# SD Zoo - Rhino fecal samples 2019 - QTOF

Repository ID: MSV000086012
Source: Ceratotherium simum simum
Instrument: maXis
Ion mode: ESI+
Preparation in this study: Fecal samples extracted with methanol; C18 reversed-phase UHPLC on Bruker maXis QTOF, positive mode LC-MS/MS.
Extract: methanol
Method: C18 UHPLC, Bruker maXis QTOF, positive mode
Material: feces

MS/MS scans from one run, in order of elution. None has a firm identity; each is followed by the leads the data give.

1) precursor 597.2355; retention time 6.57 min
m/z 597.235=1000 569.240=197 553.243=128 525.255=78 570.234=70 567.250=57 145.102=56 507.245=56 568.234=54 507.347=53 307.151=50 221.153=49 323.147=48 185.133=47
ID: Mass differences fit CO to 569.240. By mass alone: 145.102 C11H13+.

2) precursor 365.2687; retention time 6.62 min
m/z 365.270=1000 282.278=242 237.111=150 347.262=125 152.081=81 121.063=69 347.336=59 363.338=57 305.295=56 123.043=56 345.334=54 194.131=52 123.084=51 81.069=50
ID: Ion formula C22H37O4+; adduct and structure open. A better scan would help confirm this.

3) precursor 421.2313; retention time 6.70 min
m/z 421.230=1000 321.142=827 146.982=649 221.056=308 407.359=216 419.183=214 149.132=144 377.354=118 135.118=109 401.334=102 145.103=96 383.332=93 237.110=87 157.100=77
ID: Best ion formula, uncertain: C18H39NaO7P+.

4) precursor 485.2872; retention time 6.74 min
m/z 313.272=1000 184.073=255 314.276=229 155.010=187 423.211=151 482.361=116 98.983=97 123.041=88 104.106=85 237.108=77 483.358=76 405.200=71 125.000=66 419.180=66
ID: Best ion formula, uncertain: C22H46O9P+. A better scan would help confirm this.

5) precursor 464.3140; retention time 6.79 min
m/z 292.300=1000 [C20H38N+] 310.316=387 293.301=372 464.313=235 [C23H47NO6P+ precursor] 109.099=116 311.315=113 121.102=103 [C9H13+] 390.275=87 [C20H41NO4P+] 446.302=86 [C23H45NO5P+] 155.012=85 [C3H8O5P+] 335.350=74 461.302=63 137.136=63 235.139=59
ID: Tentatively the lipid LPE O-18:2 (C23H46NO6P, [M+H]+). A better scan would help confirm this. Estimated probability 0.69.

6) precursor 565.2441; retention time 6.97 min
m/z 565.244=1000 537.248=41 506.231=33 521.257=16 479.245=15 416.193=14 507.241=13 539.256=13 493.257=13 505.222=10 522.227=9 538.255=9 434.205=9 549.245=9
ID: Best ion formula, uncertain: C33H33N4O5+.

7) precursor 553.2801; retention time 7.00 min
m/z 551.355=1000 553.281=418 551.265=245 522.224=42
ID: Best ion formula, uncertain: C30H42NaO8+. A better scan would help confirm this.

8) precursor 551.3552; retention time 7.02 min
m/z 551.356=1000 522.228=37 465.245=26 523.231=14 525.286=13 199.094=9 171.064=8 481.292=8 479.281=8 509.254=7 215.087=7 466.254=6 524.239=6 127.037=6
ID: C29H52NaO8+; most likely C29H52O8 as [M+Na]+. No structure assigned.
